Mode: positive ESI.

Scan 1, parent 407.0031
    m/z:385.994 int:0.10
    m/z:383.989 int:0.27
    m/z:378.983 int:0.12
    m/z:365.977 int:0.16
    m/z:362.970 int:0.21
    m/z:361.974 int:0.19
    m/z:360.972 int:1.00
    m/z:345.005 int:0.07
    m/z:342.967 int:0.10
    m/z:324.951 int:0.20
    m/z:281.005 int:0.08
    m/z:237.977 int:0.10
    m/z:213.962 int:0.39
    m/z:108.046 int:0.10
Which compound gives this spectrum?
Likely inorganic or metal-containing ion. Estimated probability 0.80. tR 2.3 min.

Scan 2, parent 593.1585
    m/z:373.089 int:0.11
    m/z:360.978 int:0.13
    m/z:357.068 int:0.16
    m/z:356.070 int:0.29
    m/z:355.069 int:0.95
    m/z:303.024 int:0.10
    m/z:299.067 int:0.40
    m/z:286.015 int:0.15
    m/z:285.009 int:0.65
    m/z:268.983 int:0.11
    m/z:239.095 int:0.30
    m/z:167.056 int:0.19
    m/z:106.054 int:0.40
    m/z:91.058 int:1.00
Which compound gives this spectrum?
Likely siloxane background ion. Estimated probability 0.95. tR 2.3 min.

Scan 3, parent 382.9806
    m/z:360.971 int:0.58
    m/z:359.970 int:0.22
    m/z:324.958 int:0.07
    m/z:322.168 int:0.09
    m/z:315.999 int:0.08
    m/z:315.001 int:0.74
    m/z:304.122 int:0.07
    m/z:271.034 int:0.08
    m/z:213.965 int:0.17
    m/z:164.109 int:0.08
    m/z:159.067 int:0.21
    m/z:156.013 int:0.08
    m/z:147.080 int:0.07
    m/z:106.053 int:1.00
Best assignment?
Likely metal adduct ion. Estimated probability 0.66. tR 2.3 min.

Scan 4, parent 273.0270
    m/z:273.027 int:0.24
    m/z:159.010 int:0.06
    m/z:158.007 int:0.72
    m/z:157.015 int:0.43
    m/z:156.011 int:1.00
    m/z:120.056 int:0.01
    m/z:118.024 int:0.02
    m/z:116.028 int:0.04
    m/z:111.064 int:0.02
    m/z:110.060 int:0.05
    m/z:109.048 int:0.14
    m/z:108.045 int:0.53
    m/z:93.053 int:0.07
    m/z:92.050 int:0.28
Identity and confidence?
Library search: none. No formula scored well. Fragments with one fitting formula: 110.060 C6H8NO+, 108.045 C6H6NO+, 92.050 C6H6N+. tR 2.3 min.

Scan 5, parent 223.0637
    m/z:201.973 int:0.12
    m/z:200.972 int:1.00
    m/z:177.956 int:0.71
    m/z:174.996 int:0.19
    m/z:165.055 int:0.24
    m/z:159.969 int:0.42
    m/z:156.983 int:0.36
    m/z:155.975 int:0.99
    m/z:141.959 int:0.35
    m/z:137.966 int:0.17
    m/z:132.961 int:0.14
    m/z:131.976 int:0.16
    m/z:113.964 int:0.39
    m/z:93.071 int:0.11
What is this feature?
Likely inorganic or metal-containing ion. Estimated probability 0.80. tR 2.4 min.

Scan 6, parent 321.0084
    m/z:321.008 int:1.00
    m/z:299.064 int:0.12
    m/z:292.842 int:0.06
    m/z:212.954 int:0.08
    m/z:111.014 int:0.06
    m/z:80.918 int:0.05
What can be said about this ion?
The ion is C10H10N4NaO3S2+. Another ion of the same compound would help confirm this. tR 2.5 min.

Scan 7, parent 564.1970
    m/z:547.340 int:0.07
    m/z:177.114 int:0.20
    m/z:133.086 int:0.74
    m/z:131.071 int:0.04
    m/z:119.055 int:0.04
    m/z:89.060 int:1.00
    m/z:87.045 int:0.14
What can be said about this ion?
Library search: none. No formula scored well. Fragments with one fitting formula: 133.086 C6H13O3+, 89.060 C4H9O2+. Commonly read as 133.086 (polyethylene glycol unit), 89.060 (polyethylene glycol unit), though other structures fit. tR 2.5 min.

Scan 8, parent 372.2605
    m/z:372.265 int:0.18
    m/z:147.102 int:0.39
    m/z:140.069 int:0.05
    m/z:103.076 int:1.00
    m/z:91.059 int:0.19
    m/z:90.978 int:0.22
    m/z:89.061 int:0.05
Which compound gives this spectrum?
[M+NH4]+ of C16H34O8, probably COCCOCCOCCOCCOCCOCCOCCOC. Likely class: Organooxygen compounds. Estimated probability 0.77. tR 2.5 min.
Chance of each structure for C16H34O8 [M+NH4]+: 77% COCCOCCOCCOCCOCCOCCOCCOC | 23% other
Fragment ions: 147.102: C7H15O3+ (piece *CCOCCOCCOC) | 103.076: C5H11O2+ (piece *CCOCCOC) | 89.061: C4H9O2+ (piece *COCCOC)

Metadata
MS platform: Q Exactive
Preparation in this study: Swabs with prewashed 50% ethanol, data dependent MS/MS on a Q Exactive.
Run details: run type: pooled QC
Study: MS Group 4 Person 4.1 through 4.4
